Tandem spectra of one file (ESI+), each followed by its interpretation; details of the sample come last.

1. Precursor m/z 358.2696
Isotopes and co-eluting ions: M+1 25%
57.057, int 2.7
94.982, int 2.7
96.081, int 8.5 C6H10N+
100.112, int 9.1 C6H14N+
114.092, int 44.3 C6H12NO+
132.102, int 6.4 C6H14NO2+
156.139, int 3.1 C9H18NO+
157.145, int 2.9
165.111, int 3.3
207.788, int 3.2
209.165, int 10.8 C12H21N2O+
218.247, int 3.6
226.895, int 3.4
227.175, int 10.0 C12H23N2O2+
228.159, int 23.7 C12H22NO3+
245.187, int 14.8 C12H25N2O3+
265.277, int 3.1
266.728, int 3.0
322.249, int 3.2 C18H32N3O2+ (2 H2O lost)
326.366, int 4.2
340.259, int 5.3
341.244, int 8.5 C18H33N2O4+ (NH3 lost)
358.270, int 100.0 C18H36N3O4+ (precursor)
Call: Tentatively 6-[6-(6-aminohexanoylamino)hexanoylamino]hexanoic acid, NCCCCCC(=O)NCCCCCC(=O)NCCCCCC(=O)O (C18H35N3O4, [M+H]+). RT 9.2 min. CE 35.
Chance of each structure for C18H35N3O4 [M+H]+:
- 6-[6-(6-aminohexanoylamino)hexanoylamino]hexanoic acid, NCCCCCC(=O)NCCCCCC(=O)NCCCCCC(=O)O 0.69
- something else 0.31

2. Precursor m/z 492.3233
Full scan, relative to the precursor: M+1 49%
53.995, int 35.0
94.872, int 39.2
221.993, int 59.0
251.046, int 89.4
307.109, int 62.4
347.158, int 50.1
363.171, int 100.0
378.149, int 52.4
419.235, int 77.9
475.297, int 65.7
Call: Likely formula C28H43O4P ([M+NH4]+, ion C28H47NO4P+). RT 9.3 min. CE 35.

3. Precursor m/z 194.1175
58.066, int 10.7 C3H8N+
59.050, int 3.9
70.066, int 2.2
71.074, int 9.4
72.081, int 100.0 C4H10N+
84.081, int 2.2
123.011, int 30.0
135.044, int 44.2 C8H7O2+ (C3H9N lost)
141.022, int 7.9
147.080, int 6.6 C10H11O+ (CH5NO lost)
194.118, int 87.0 C11H16NO2+ (precursor)
Call: Likely formula C11H15NO2 ([M+H]+, ion C11H16NO2+). The spectrum may be mixed. RT 9.3 min. CE 35.
Chance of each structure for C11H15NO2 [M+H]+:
- 3,4-Methylenedioxy-N-methylamphetamine (MDMA), CNC(C)Cc1ccc2c(c1)OCO2 0.05
- 1,3-Benzodioxolylbutanamine, CCC(N)Cc1ccc2c(c1)OCO2 0.05
- something else 0.90

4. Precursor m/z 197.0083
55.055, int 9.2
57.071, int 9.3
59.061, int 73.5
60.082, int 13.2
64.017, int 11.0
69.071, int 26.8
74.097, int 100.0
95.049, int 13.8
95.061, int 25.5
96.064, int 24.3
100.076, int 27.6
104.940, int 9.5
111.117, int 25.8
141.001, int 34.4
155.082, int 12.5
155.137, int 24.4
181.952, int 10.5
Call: Reads as inorganic or metal-containing ion. A better scan would help confirm this. The spectrum may be mixed. RT 9.3 min. CE 35.

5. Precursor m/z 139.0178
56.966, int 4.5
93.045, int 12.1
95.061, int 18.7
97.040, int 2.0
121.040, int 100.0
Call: Reads as calcium adduct ion (CaC4H7N2O+). A better scan would help confirm this. The spectrum may be mixed. RT 9.3 min. CE 35.

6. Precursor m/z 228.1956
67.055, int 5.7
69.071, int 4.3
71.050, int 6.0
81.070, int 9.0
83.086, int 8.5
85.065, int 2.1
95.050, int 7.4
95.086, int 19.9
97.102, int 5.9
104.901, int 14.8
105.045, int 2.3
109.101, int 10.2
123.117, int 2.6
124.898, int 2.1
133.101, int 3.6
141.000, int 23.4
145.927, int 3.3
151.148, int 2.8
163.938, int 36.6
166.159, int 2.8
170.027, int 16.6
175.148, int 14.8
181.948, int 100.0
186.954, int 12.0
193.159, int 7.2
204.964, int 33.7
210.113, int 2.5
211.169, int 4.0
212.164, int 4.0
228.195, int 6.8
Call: Best ion formula, uncertain: C13H26NO2+. Much of the strong signal is not assigned to this ion. The spectrum may be mixed. RT 9.3 min. CE 35.

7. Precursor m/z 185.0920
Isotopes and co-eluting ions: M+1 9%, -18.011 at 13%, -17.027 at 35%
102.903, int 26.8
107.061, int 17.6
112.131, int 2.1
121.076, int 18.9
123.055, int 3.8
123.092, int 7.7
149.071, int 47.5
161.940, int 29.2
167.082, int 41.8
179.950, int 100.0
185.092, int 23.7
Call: Likely formula C8H12N2O3 ([M+H]+, ion C8H13N2O3+). Much of the strong signal is not assigned to this ion. RT 9.3 min. CE 35.

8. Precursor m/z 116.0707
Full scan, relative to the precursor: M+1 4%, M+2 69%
70.066, int 100.0 C4H8N+ (CH2O2 lost)
116.071, int 34.6 C5H10NO2+ (precursor)
Call: Likely formula C5H9NO2 ([M+H]+, ion C5H10NO2+). Class: Carboxylic acids and derivatives. RT 9.3 min. CE 35.
Chance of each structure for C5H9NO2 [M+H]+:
- Proline, O=C(O)C1CCCN1 0.18
- something else 0.82

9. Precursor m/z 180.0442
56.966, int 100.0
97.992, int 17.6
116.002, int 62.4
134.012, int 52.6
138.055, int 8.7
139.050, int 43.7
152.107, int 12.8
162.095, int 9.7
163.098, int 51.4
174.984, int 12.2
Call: Reads as calcium adduct ion (CaC6H10N3O+). The spectrum may be mixed. RT 9.4 min. CE 35.

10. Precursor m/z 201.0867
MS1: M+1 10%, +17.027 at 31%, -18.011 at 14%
81.071, int 2.2
111.056, int 4.8 C5H7N2O+ (C3H6O3 lost)
118.881, int 73.5
121.040, int 91.4 C6H5N2O+ (C2H8O3 lost)
126.851, int 2.4
137.071, int 2.4
139.050, int 100.0 C6H7N2O2+ (C2H6O2 lost)
143.815, int 2.0
163.883, int 2.3
177.917, int 5.9
183.077, int 4.1 C8H11N2O3+ (H2O lost)
195.928, int 20.9
201.087, int 12.6 C8H13N2O4+ (precursor)
Call: Best ion formula, uncertain: C8H13N2O4+. Another ion of the same compound would help confirm this. RT 9.4 min. CE 35.

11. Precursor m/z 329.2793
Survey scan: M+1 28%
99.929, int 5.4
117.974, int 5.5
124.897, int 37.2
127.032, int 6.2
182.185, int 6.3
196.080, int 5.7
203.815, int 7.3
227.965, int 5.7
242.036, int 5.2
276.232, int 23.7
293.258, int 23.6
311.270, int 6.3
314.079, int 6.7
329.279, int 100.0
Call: Best ion formula, uncertain: C18H37N2O3+. This spectrum alone may not be enough to confirm it. RT 9.4 min. CE 35.

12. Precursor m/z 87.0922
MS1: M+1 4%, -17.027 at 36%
53.039, int 2.9
58.066, int 3.5
70.066, int 100.0 C4H8N+ (NH3 lost)
87.092, int 20.6 C4H11N2+ (precursor)
Call: Likely formula C4H10N2 ([M+H]+, ion C4H11N2+). RT 9.4 min. CE 35.
Chance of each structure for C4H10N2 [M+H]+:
- 2-methylprop-1-ene-1,1-diamine, CC(C)=C(N)N 0.11
- 1-imino-2-methylpropan-2-amine, CC(C)(N)C=N 0.04
- but-3-ene-1,1-diamine, C=CCC(N)N 0.04
- 2-(methylideneamino)propan-2-amine, C=NC(C)(C)N 0.04
- pyrrolidin-3-amine, NC1CCNC1 0.03
- something else 0.74

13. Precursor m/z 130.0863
56.050, int 42.1 C3H6N+ (C3H6O2 lost)
57.071, int 42.2 C4H9+ (C2H3NO2 lost)
70.066, int 15.0 C4H8N+ (C2H4O2 lost)
72.098, int 12.2
74.097, int 72.5 C4H12N+ (C2O2 lost)
78.914, int 10.4
84.045, int 45.7 C4H6NO+ (C2H6O lost)
84.081, int 100.0 C5H10N+ (CH2O2 lost)
86.097, int 17.1 C5H12N+ (CO2 lost)
107.044, int 11.9
112.076, int 52.3 C6H10NO+ (H2O lost)
113.103, int 12.1
113.946, int 10.0
130.086, int 61.5 C6H12NO2+ (precursor)
Call: Likely formula C6H11NO2 ([M+H]+, ion C6H12NO2+). A better scan would help confirm this. The spectrum may be mixed. RT 9.4 min. CE 35.

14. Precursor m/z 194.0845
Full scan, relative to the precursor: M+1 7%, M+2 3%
58.066, int 7.9 C3H8N+
59.050, int 2.4
70.066, int 1.7
71.074, int 6.5
72.081, int 64.3 C4H10N+
123.011, int 21.6 C3H7O3S+ (C4H9N lost)
135.044, int 28.6
141.022, int 3.9
147.080, int 3.9
194.085, int 100.0 C7H16NO3S+ (precursor)
Call: Best ion formula, uncertain: C7H16NO3S+. RT 9.4 min. CE 35.

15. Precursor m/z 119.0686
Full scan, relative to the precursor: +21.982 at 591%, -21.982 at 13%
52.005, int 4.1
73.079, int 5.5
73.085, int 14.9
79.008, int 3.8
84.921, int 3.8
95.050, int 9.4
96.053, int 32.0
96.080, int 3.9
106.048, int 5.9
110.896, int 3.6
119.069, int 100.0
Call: Best ion formula, uncertain: C8H8N+. The selected precursor is its M+1 isotope peak. RT 9.4 min. CE 35.

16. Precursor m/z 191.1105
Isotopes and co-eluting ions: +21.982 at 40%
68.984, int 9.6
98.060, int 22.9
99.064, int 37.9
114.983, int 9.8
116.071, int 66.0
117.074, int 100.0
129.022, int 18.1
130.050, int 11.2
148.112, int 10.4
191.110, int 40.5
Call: The ion is C8H16NO4+. The selected precursor is its M+1 isotope peak. RT 9.4 min. CE 35.

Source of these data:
Acquired on: Q Exactive
Preparation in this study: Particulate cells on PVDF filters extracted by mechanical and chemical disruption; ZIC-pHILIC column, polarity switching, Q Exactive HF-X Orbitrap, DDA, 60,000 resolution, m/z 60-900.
This injection: time: 6 hours; latitude and longitude as deposited: 48.15 N, 123.01 W; setting: Puget Sound seawater, 8 m depth, summer; method: HILIC positive mode DDA; dose: 90 nM; material: marine particulate matter on filter; treatment: 13C7,15N-labelled homarine
Data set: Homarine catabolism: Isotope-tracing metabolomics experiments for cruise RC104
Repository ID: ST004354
